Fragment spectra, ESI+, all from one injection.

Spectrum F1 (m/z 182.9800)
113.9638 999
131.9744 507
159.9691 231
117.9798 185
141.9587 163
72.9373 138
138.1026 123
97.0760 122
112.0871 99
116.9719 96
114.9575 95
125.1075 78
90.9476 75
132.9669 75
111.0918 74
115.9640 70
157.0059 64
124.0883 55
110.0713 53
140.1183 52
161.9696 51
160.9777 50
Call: Likely inorganic or metal-containing ion. Retention time: 7.6 min.

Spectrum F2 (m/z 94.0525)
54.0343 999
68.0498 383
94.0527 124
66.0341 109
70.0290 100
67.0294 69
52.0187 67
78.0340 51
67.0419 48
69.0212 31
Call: Small ions: 78.0340 C5H4N+, 67.0294 C3H3N2+, 66.0341 C4H4N+, 54.0343 C3H4N+, 52.0187 C3H2N+. Retention time: 7.6 min.

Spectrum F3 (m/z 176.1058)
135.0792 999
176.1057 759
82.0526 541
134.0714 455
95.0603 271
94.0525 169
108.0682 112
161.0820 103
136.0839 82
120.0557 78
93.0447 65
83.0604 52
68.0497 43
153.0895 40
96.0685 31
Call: Unassigned. Retention time: 7.6 min.

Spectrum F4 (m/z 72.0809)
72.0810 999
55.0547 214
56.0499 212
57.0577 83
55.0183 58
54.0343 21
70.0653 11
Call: Likely formula C4H9N ([M+H]+, ion C4H10N+). Retention time: 7.6 min.
Annotated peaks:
  55.0547 C4H7+ loss of NH3
  56.0499 C3H6N+ loss of CH4
  72.0810 C4H10N+ precursor
Structure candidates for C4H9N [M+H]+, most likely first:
  Pyrrolidine, C1CCNC1, p=26%
  3-Buten-1-amine, C=CCCN, p=8%
  cyclopropyl(methanidyl)azanium, [CH2-][NH2+]C1CC1, p=3%
  none of these, p=63%

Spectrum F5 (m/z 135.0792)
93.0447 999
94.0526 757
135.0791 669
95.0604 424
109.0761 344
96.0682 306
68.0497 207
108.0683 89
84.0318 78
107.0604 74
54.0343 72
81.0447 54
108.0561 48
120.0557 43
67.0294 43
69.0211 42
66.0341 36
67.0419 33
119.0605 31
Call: Small ions: 107.0604 C6H7N2+, 95.0604 C5H7N2+, 93.0447 C5H5N2+, 81.0447 C4H5N2+, 68.0497 C4H6N+. Retention time: 7.6 min.

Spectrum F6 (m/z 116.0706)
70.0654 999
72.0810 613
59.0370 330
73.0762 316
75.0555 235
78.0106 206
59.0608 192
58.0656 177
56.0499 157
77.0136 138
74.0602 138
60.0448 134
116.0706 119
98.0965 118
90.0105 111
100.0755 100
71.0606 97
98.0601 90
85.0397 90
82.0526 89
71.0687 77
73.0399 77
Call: [M+H]+ of C5H9NO2, probably Proline, O=C(O)C1CCCN1. Retention time: 7.7 min.
Annotated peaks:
  56.0499 C3H6N+ loss of C2H4O2
  58.0656 C3H8N+ loss of C2H2O2
  60.0448 C2H6NO+ loss of C3H4O
  70.0654 C4H8N+ pyrrolinium (proline/pyrrolidine immonium)
  72.0810 C4H10N+ loss of CO2
  74.0602 C3H8NO+ loss of C2H2O
  98.0601 C5H8NO+ loss of H2O
  116.0706 C5H10NO2+ precursor
Structure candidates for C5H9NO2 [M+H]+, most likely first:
  Proline, O=C(O)C1CCCN1, p=71%
  2-(prop-1-enylamino)acetic acid, CC=CNCC(=O)O, p=5%
  none of these, p=24%

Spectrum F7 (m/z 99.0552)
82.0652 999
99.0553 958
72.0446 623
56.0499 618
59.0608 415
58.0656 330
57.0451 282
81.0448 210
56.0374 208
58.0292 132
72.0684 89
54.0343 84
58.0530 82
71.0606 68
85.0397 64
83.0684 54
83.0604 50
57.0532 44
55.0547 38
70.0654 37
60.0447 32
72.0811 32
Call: Likely formula C4H6N2O ([M+H]+, ion C4H7N2O+). Retention time: 7.7 min.
Annotated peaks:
  54.0343 C3H4N+ loss of CH3NO
  56.0499 C3H6N+ loss of HNCO
  57.0451 C2H5N2+ loss of C2H2O
  58.0292 C2H4NO+ loss of C2H3N
  71.0606 C3H7N2+ loss of CO
  72.0446 C3H6NO+ loss of HCN
  81.0448 C4H5N2+ loss of H2O
  85.0397 C3H5N2O+ loss of CH2
  99.0553 C4H7N2O+ precursor

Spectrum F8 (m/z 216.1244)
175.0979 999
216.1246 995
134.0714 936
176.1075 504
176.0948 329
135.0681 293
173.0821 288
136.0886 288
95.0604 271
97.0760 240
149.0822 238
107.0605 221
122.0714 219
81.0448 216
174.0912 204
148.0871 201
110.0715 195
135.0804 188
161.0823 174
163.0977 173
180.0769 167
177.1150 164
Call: Best ion formula, uncertain: C11H14N5+. This spectrum alone may not be enough to confirm it. Retention time: 7.7 min.
Annotated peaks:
  81.0448 C4H5N2+ loss of C7H9N3
  95.0604 C5H7N2+ loss of C6H7N3
  97.0760 C5H9N2+ loss of C6H5N3
  107.0605 C6H7N2+ loss of C5H7N3
  110.0715 C5H8N3+ loss of C6H6N2
  122.0714 C6H8N3+ loss of C5H6N2
  134.0714 C7H8N3+ loss of C4H6N2
  135.0804 C7H9N3+•
  148.0871 C8H10N3+ loss of C3H4N2
  149.0822 C7H9N4+ loss of C4H5N
  161.0823 C8H9N4+ loss of C3H5N
  163.0977 C8H11N4+ loss of C3H3N
  173.0821 C9H9N4+ loss of C2H5N
  174.0912 C9H10N4+•
  175.0979 C9H11N4+ loss of C2H3N
  216.1246 C11H14N5+ precursor

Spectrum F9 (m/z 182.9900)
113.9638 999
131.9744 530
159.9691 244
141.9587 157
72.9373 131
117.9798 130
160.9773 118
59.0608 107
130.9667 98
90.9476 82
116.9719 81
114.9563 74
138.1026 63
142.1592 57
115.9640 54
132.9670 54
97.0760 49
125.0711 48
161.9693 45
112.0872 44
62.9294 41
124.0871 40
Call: Likely inorganic or metal-containing ion. A better scan would help confirm this. Retention time: 7.7 min.

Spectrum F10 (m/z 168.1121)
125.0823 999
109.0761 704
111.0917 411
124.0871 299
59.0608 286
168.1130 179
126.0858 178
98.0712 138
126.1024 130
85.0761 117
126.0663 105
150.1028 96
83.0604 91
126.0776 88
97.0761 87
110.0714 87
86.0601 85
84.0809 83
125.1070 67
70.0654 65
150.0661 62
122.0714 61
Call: Ion formula C8H14N3O+; adduct and structure open. Retention time: 7.7 min.
Annotated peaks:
  59.0608 C2H7N2+ loss of C6H7NO
  70.0654 C4H8N+ loss of C4H6N2O
  83.0604 C4H7N2+ loss of C4H7NO
  84.0809 C5H10N+ loss of C3H4N2O
  85.0761 C4H9N2+ loss of C4H5NO
  86.0601 C4H8NO+ loss of C4H6N2
  97.0761 C5H9N2+ loss of C3H5NO
  98.0712 C4H8N3+ loss of C4H6O
  109.0761 C6H9N2+ loss of C2H5NO
  110.0714 C5H8N3+ loss of C3H6O
  111.0917 C6H11N2+ loss of C2H3NO
  122.0714 C6H8N3+ loss of C2H6O
  124.0871 C6H10N3+ loss of C2H4O
  125.1070 C7H13N2+ loss of HNCO
  126.0663 C5H8N3O+ loss of C3H6
  126.1024 C6H12N3+ loss of C2H2O
  150.1028 C8H12N3+ loss of H2O
  168.1130 C8H14N3O+ precursor

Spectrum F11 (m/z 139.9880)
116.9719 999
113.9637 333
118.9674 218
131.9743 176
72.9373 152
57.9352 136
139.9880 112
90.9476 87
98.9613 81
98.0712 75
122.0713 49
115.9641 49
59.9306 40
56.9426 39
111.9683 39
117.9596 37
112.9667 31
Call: Likely inorganic or metal-containing ion. Retention time: 7.8 min.

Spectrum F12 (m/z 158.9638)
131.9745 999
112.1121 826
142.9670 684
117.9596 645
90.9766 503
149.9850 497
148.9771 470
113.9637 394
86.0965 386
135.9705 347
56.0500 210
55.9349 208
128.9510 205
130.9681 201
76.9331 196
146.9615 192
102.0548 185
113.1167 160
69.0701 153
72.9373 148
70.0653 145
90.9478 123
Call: Reads as iron adduct ion (FeC6H3N2+). Retention time: 7.8 min.

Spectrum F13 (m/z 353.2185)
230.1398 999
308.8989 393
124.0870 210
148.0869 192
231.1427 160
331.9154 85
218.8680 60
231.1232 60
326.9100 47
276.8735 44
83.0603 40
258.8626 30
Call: Reads as magnesium adduct ion (MgC13H35N3O4S+). Retention time: 7.8 min.

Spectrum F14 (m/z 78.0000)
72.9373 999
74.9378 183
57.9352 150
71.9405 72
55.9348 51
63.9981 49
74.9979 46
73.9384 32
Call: Likely inorganic or metal-containing ion. Retention time: 7.8 min.

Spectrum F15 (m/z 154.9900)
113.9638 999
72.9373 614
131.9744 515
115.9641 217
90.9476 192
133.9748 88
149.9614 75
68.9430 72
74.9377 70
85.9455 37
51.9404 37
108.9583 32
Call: Likely inorganic or metal-containing ion. Retention time: 7.8 min.

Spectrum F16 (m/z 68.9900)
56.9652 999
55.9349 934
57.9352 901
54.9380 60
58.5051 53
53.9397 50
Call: Likely inorganic or metal-containing ion. Retention time: 7.8 min.

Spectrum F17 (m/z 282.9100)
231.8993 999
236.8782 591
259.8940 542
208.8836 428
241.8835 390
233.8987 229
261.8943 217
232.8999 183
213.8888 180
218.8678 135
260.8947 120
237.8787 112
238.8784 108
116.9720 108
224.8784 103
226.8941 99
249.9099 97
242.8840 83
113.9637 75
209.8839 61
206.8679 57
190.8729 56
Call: Likely inorganic or metal-containing ion. Retention time: 7.8 min.

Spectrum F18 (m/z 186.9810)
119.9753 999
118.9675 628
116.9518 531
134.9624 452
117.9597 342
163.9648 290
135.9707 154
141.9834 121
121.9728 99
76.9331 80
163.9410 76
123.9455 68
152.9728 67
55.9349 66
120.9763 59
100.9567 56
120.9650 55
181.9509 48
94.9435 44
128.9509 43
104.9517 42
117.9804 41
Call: Likely inorganic or metal-containing ion. Retention time: 7.8 min.

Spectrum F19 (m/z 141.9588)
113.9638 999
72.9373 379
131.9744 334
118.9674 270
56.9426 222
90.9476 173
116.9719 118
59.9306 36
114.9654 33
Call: Likely inorganic or metal-containing ion. Retention time: 7.8 min.

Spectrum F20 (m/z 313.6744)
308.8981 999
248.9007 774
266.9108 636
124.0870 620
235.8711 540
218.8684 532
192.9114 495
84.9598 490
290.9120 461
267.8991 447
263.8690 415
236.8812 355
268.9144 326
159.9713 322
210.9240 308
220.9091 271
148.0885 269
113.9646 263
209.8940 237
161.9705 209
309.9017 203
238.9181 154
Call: Likely inorganic or metal-containing ion. Retention time: 7.8 min.

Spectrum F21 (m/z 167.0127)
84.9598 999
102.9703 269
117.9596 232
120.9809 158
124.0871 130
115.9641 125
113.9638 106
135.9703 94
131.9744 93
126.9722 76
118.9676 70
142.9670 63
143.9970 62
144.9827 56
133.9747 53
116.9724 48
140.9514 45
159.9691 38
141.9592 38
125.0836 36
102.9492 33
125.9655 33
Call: Likely inorganic or metal-containing ion. Retention time: 7.8 min.

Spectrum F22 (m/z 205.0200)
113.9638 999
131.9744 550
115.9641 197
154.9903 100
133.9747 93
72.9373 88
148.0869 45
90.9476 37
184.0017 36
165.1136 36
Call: Likely inorganic or metal-containing ion. Retention time: 7.9 min.

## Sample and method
Sample origin: Mus musculus
Instrument: Q Exactive
Preparation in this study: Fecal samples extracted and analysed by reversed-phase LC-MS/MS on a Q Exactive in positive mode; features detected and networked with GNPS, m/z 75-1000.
Sample: genotype: Ldlr knockout; treatment: intermittent hypoxia and hypercapnia; method: RPLC positive mode Q Exactive; time: age 15.5 weeks; material: feces; health: obstructive sleep apnea model; medium: high-fat diet
Title: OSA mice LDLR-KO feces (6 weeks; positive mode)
